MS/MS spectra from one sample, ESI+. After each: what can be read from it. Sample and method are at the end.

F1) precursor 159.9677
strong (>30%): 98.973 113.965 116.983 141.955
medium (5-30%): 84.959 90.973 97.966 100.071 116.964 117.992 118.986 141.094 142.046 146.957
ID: Likely inorganic or metal-containing ion. Estimated probability 0.65. tR 112 s.

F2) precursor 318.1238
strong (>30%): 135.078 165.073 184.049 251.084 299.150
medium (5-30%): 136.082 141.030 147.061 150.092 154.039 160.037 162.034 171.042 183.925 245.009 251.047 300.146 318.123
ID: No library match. No confident formula. tR 192 s.

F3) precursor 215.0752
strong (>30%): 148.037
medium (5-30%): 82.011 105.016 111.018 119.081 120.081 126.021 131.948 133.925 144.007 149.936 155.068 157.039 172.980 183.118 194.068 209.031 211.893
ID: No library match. No confident formula. Fragments with one fitting formula: 119.081 C4H11N2O2+, 111.018 C4H3N2O2+. tR 193 s.

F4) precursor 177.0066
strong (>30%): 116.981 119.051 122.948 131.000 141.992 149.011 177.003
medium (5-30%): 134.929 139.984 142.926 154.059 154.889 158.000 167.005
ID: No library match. No confident formula. Neutral losses: CO to 149.011, CH2O2 to 131.000. tR 222 s.

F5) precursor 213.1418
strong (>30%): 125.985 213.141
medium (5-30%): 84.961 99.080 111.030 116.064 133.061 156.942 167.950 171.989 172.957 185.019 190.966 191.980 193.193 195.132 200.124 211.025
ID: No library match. No confident formula. tR 226 s.

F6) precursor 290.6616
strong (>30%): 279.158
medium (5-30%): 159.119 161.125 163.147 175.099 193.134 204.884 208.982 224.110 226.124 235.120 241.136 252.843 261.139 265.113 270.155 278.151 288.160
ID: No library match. No confident formula. tR 319 s.

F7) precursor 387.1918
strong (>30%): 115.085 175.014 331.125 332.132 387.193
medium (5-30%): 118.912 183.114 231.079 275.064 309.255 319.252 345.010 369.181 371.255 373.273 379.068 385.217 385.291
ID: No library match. No confident formula. Neutral losses: H2O to 369.181. tR 384 s.

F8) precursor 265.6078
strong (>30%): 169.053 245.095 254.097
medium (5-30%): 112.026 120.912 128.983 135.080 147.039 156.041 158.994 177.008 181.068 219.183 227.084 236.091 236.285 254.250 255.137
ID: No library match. No confident formula. tR 395 s.

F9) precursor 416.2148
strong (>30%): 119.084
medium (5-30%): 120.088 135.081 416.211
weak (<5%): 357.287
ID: Tentative composition C24H31O6+. What was isolated is the M+1 isotope of that ion. tR 414 s.

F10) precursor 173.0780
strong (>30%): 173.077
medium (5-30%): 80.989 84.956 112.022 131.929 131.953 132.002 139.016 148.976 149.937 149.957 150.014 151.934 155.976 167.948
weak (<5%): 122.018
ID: Tentative composition C6H14NaO4+. The call may need more than this one scan. tR 421 s.

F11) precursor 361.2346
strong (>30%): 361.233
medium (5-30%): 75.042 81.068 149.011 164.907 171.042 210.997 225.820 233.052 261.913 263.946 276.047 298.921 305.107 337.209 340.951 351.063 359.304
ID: Tentative composition C20H34NaO4+. This scan alone may not settle the call. Some main peaks are unassigned, so the spectrum may be mixed. tR 532 s.

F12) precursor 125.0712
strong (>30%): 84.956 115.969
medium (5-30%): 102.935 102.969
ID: Tentative composition C6H9N2O+. tR 539 s.

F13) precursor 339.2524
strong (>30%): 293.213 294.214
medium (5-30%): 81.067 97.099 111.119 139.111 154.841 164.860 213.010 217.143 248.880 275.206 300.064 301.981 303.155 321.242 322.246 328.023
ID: Tentative composition C20H35O4+. Some main peaks are unassigned, so the spectrum may be mixed. tR 543 s.

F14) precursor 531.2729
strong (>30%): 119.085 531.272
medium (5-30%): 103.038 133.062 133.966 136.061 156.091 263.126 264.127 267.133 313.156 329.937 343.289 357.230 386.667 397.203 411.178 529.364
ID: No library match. No confident formula. Fragments with one fitting formula: 119.085 C9H11+, 103.038 C4H7O3+. tR 608 s.

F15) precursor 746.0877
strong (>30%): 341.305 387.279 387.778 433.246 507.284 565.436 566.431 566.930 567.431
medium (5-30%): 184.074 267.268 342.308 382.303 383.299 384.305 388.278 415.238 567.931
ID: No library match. No confident formula. tR 640 s.

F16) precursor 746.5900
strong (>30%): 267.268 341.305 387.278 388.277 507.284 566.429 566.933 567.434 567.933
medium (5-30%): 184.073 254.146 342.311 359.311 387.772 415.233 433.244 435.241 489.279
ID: Tentative composition C41H82N2O7P+. What was isolated is the M+1 isotope of that ion. tR 642 s.

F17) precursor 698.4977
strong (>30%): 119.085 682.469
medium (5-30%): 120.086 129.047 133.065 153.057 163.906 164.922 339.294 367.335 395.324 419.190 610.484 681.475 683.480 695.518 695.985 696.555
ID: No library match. No confident formula. Fragments with one fitting formula: 119.085 C9H11+. tR 796 s.

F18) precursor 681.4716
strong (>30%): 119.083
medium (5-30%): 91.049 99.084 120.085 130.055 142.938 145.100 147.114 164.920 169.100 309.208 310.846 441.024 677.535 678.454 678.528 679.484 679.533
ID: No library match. No confident formula. Fragments with one fitting formula: 169.100 C13H13+, 145.100 C11H13+. tR 797 s.

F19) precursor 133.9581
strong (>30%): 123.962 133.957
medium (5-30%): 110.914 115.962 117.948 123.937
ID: Likely inorganic or metal-containing ion. Estimated probability 0.80. tR 809 s.

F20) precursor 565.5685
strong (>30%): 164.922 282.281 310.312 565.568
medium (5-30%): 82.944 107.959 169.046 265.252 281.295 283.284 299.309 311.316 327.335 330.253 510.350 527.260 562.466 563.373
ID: Composition C36H73N2O2+; not identified further. This scan alone may not settle the call. tR 814 s.

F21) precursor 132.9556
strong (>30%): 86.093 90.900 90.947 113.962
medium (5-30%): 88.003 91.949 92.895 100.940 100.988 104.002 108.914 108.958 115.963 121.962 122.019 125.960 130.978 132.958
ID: Likely inorganic or metal-containing ion. Estimated probability 0.80. tR 900 s.

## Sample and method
Source: Mus musculus
Instrument: maXis
Preparation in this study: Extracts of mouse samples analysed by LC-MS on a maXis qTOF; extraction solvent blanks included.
Sample metadata: model: MUP-uPA; genotype: Iga knockout
Dataset: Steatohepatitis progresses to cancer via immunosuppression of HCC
Tags: HCC, NAFLD, NASH
